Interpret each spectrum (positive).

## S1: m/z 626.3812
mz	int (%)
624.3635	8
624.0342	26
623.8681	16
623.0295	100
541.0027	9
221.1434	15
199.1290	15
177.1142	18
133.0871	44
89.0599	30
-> Small ions: 89.0599 C4H9O2+. Formula: undetermined. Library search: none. RT = 3.6 min

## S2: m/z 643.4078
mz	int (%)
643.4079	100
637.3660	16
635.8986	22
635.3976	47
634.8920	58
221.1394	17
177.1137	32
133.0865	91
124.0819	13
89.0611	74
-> Tentative composition C34H59O11+. A better scan would help confirm this. Estimated probability 0.73. RT = 3.6 min.
Peaks: m/z 643.4079 precursor; m/z 221.1394 C10H21O5+; m/z 177.1137 C8H17O4+; m/z 89.0611 C4H9O2+

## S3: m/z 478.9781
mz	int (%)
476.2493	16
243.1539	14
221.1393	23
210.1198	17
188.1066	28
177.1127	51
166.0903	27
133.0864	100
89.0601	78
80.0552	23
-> Small ions: 89.0601 C4H9O2+. Formula: undetermined. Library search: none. RT = 3.7 min

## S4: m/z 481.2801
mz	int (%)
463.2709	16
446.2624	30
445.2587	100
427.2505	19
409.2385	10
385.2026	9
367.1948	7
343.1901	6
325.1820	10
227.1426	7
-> Tentative composition C26H41O8+. Estimated probability 0.64. RT = 3.6 min.
Peaks: m/z 463.2709 C26H39O7+ (loss of H2O); m/z 445.2587 C26H37O6+ (loss of 2 H2O); m/z 427.2505 C26H35O5+ (loss of 3 H2O); m/z 409.2385 C26H33O4+ (loss of H8O4); m/z 385.2026 C23H29O5+ (loss of C3H12O3); m/z 227.1426 C16H19O+

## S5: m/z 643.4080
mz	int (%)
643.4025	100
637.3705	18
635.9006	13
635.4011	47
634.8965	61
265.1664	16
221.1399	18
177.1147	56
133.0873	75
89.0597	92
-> Tentative composition C34H59O11+. A better scan would help confirm this. RT = 3.6 min

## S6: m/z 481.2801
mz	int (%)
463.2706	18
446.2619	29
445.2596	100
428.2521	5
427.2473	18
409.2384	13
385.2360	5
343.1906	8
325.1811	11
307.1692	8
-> Tentative composition C26H41O8+. Estimated probability 0.64. RT = 3.6 min.
Peaks: m/z 463.2706 C26H39O7+ (loss of H2O); m/z 445.2596 C26H37O6+ (loss of 2 H2O); m/z 427.2473 C26H35O5+ (loss of 3 H2O); m/z 409.2384 C26H33O4+ (loss of H8O4)

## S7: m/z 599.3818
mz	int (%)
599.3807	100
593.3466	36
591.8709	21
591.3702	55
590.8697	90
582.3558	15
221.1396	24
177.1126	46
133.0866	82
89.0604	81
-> Losses from the precursor: NH3 to 582.3558. Small ions: 89.0604 C4H9O2+. Formula: undetermined. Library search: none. RT = 3.5 min

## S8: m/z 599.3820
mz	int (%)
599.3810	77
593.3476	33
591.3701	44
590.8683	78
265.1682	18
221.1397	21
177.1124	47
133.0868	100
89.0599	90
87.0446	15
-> Small ions: 89.0599 C4H9O2+, 87.0446 C4H7O2+. Formula: undetermined. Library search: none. RT = 3.6 min

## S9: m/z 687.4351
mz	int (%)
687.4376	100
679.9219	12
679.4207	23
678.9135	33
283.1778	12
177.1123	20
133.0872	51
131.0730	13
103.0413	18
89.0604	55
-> Small ions: 89.0604 C4H9O2+. Formula: undetermined. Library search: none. RT = 3.7 min

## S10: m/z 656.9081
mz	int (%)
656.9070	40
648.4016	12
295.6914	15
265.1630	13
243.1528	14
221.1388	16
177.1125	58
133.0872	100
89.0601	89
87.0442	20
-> Small ions: 89.0601 C4H9O2+, 87.0442 C4H7O2+. Formula: undetermined. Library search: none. RT = 3.6 min

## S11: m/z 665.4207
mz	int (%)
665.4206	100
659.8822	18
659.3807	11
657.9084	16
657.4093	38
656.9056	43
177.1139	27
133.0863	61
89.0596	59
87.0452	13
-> Small ions: 89.0596 C4H9O2+, 87.0452 C4H7O2+. Formula: undetermined. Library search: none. RT = 3.6 min

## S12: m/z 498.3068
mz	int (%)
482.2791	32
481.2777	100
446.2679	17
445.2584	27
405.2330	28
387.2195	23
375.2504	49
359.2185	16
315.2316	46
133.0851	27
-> Tentative composition C26H44NO8+. A better scan would help confirm this. RT = 3.7 min

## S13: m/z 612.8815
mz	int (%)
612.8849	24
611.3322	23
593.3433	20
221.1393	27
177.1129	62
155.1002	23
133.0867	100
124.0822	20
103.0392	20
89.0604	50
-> Small ions: 103.0392 C4H7O3+, 89.0604 C4H9O2+. Formula: undetermined. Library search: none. RT = 3.6 min

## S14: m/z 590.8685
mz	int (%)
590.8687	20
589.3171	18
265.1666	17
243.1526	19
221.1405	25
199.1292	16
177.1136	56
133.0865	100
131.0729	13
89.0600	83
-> Small ions: 89.0600 C4H9O2+. Formula: undetermined. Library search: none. RT = 3.5 min

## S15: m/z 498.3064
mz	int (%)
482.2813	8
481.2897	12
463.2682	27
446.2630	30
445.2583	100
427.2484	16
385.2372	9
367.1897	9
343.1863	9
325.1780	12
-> Likely formula C26H40O8 ([M+NH4]+, ion C26H44NO8+). A better scan would help confirm this. Estimated probability 0.73. RT = 3.6 min.
Peaks: m/z 463.2682 C26H39O7+ (loss of H2O + NH3); m/z 445.2583 C26H37O6+ (loss of 2 H2O + NH3); m/z 427.2484 C26H35O5+ (loss of H9NO3); m/z 385.2372 C24H33O4+ (loss of C2H11NO4); m/z 367.1897 C23H27O4+ (loss of C3H17NO4)

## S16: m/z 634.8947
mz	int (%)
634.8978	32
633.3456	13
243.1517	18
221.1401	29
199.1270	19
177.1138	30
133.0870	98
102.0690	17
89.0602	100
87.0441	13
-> Small ions: 89.0602 C4H9O2+, 87.0441 C4H7O2+. Formula: undetermined. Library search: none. RT = 3.6 min

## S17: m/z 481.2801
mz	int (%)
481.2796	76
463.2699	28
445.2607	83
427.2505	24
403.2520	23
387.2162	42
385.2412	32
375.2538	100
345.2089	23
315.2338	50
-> Likely formula C26H40O8 ([M+H]+, ion C26H41O8+). Estimated probability 0.78. RT = 3.6 min.
Peaks: m/z 481.2796 precursor; m/z 463.2699 C26H39O7+ (loss of H2O); m/z 445.2607 C26H37O6+ (loss of 2 H2O); m/z 427.2505 C26H35O5+ (loss of 3 H2O); m/z 403.2520 C24H35O5+ (loss of C2H6O3); m/z 387.2162 C23H31O5+ (loss of C3H10O3); m/z 385.2412 C24H33O4+ (loss of C2H8O4); m/z 375.2538 C23H35O4+ (loss of C3H6O4); m/z 345.2089 C21H29O4+ (loss of C5H12O4); m/z 315.2338 C21H31O2+ (loss of C5H10O6)

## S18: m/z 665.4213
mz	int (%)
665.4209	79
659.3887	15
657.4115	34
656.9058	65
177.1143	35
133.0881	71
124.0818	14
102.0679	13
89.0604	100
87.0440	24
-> Tentative composition C32H66KO11+. A better scan would help confirm this. Some main peaks are unassigned, so the spectrum may be mixed. RT = 3.7 min

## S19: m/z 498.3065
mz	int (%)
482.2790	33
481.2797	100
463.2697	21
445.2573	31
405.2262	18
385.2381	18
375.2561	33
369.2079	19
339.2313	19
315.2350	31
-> Tentative composition C26H44NO8+. Estimated probability 0.79. RT = 3.6 min.
Peaks: m/z 482.2790 C25H40NO8+ (loss of CH4); m/z 481.2797 C26H41O8+ (loss of NH3); m/z 463.2697 C26H39O7+ (loss of H2O + NH3); m/z 445.2573 C26H37O6+ (loss of 2 H2O + NH3); m/z 405.2262 C23H33O6+ (loss of C3H11NO2); m/z 385.2381 C24H33O4+ (loss of C2H11NO4); m/z 375.2561 C23H35O4+ (loss of C3H9NO4); m/z 369.2079 C23H29O4+ (loss of C3H15NO4); m/z 339.2313 C23H31O2+ (loss of C3H13NO6); m/z 315.2350 C21H31O2+ (loss of C5H13NO6)

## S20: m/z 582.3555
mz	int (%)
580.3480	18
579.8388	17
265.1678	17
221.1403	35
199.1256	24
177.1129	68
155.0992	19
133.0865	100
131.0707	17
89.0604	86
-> Small ions: 89.0604 C4H9O2+. Tentative formulas, best first: C31H53NO7P+ (score 0.19, explains 65%). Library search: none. RT = 3.6 min

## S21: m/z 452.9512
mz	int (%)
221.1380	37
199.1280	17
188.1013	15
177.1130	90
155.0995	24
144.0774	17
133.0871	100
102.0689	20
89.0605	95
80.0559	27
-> Small ions: 89.0605 C4H9O2+. Formula: undetermined. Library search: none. RT = 3.7 min

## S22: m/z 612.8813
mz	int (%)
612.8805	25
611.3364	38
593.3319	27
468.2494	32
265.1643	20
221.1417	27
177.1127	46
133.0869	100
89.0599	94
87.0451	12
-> Small ions: 89.0599 C4H9O2+, 87.0451 C4H7O2+. Formula: undetermined. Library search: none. RT = 3.6 min

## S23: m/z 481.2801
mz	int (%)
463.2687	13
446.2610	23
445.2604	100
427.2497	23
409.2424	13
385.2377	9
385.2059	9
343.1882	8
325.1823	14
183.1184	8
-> Tentative composition C26H41O8+. Estimated probability 0.64. RT = 3.6 min.
Peaks: m/z 463.2687 C26H39O7+ (loss of H2O); m/z 445.2604 C26H37O6+ (loss of 2 H2O); m/z 427.2497 C26H35O5+ (loss of 3 H2O); m/z 385.2377 C24H33O4+ (loss of C2H8O4); m/z 183.1184 C14H15+

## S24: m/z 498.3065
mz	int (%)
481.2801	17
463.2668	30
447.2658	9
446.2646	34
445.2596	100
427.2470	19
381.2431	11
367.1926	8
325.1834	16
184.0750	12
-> Likely formula C26H40O8 ([M+NH4]+, ion C26H44NO8+). A better scan would help confirm this. Estimated probability 0.73. RT = 3.6 min.
Peaks: m/z 481.2801 C26H41O8+ (loss of NH3); m/z 445.2596 C26H37O6+ (loss of 2 H2O + NH3); m/z 427.2470 C26H35O5+ (loss of H9NO3); m/z 381.2431 C25H33O3+ (loss of CH11NO5); m/z 367.1926 C23H27O4+ (loss of C3H17NO4); m/z 184.0750 C9H12O4+•

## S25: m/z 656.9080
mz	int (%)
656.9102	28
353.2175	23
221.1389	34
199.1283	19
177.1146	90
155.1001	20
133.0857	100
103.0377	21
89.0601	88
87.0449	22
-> Small ions: 89.0601 C4H9O2+, 87.0449 C4H7O2+. Formula: undetermined. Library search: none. RT = 3.7 min

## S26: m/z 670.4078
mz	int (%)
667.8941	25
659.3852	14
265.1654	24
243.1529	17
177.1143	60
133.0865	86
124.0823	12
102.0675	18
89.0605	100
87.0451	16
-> Tentative composition C31H60NO14+. A better scan would help confirm this. Estimated probability 0.73. RT = 3.7 min.
Peaks: m/z 265.1654 C12H25O6+; m/z 177.1143 C11H15NO+•; m/z 89.0605 C4H9O2+; m/z 87.0451 C4H7O2+

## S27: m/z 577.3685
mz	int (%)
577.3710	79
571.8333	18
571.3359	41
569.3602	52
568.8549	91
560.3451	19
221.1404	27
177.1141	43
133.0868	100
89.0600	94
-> Losses from the precursor: NH3 to 560.3451. Small ions: 89.0600 C4H9O2+. Formula: undetermined. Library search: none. RT = 3.5 min

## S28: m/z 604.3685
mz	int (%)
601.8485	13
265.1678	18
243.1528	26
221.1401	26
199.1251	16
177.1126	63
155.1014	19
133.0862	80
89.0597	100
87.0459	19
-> Tentative composition C30H54NO11+. A better scan would help confirm this. Estimated probability 0.85. RT = 3.6 min.
Peaks: m/z 265.1678 C15H23NO3+•; m/z 221.1401 C10H21O5+; m/z 177.1126 C8H17O4+; m/z 89.0597 C4H9O2+

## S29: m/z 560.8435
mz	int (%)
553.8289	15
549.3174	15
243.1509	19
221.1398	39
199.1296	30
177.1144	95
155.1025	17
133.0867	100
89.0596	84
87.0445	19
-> Small ions: 89.0596 C4H9O2+, 87.0445 C4H7O2+. Formula: undetermined. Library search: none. RT = 3.5 min

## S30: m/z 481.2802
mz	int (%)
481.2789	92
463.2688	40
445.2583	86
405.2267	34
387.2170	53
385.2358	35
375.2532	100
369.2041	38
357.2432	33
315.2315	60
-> Likely formula C26H40O8 ([M+H]+, ion C26H41O8+). Estimated probability 0.79. RT = 3.6 min.
Peaks: m/z 481.2789 precursor; m/z 463.2688 C26H39O7+ (loss of H2O); m/z 445.2583 C26H37O6+ (loss of 2 H2O); m/z 405.2267 C23H33O6+ (loss of C3H8O2); m/z 387.2170 C23H31O5+ (loss of C3H10O3); m/z 375.2532 C23H35O4+ (loss of C3H6O4); m/z 357.2432 C23H33O3+ (loss of C3H8O5); m/z 315.2315 C21H31O2+ (loss of C5H10O6)

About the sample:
Sample origin: Homo sapiens
Acquired on: maXis impact HD
Study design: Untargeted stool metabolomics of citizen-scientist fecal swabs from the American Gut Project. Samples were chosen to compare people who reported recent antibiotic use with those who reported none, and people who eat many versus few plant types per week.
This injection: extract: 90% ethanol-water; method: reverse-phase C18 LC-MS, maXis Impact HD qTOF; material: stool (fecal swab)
Title: American Gut Phase 1 - Metabolomics
